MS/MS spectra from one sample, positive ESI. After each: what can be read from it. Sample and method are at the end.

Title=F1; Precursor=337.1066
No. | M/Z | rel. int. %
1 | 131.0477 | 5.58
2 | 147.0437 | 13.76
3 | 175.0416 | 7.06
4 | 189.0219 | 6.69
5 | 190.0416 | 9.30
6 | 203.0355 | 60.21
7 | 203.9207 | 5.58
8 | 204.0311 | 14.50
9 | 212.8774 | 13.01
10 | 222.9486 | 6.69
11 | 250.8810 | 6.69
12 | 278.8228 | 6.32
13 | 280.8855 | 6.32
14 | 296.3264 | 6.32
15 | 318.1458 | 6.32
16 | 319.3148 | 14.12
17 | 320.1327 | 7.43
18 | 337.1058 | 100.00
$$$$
Tentative composition C20H17O5+. tR 521 s.

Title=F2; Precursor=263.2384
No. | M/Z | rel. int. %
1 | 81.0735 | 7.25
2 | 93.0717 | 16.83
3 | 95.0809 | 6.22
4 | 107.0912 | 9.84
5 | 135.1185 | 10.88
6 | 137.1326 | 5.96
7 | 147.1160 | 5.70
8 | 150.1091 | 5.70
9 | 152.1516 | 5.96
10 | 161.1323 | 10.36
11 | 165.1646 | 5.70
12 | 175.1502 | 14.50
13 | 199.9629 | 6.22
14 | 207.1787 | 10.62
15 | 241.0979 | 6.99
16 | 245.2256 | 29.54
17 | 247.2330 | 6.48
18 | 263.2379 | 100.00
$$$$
Tentative composition C18H31O+. tR 523 s.

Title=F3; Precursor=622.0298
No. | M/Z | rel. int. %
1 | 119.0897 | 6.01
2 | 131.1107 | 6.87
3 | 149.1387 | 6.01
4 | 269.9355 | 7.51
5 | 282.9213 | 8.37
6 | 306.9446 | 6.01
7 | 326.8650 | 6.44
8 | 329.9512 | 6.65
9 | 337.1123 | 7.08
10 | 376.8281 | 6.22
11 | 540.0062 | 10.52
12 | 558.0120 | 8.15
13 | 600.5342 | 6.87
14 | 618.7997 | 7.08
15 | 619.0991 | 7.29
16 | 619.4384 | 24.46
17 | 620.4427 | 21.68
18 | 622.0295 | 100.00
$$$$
Losses from the precursor: CH2O2 + H2O to 558.0120. Low-mass fragments fit 149.1387 C5H17N4O+. No formula scored well. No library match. tR 524 s.

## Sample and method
Organism or sample type: Citrus sinensis
Mass spectrometer: maXis 4G
Study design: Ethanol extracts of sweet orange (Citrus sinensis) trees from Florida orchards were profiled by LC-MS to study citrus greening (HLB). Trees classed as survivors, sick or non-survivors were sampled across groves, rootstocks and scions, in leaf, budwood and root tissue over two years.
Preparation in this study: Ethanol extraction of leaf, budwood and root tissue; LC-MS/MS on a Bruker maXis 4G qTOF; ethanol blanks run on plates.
Run details: extract: ethanol; disease rating: 4; genotype: rootstock 897 (Cleo x Flying Dragon Trifoliate); strain: Ruby Red scion; material: Budwood; setting: orchard grove; health: Sick
Title: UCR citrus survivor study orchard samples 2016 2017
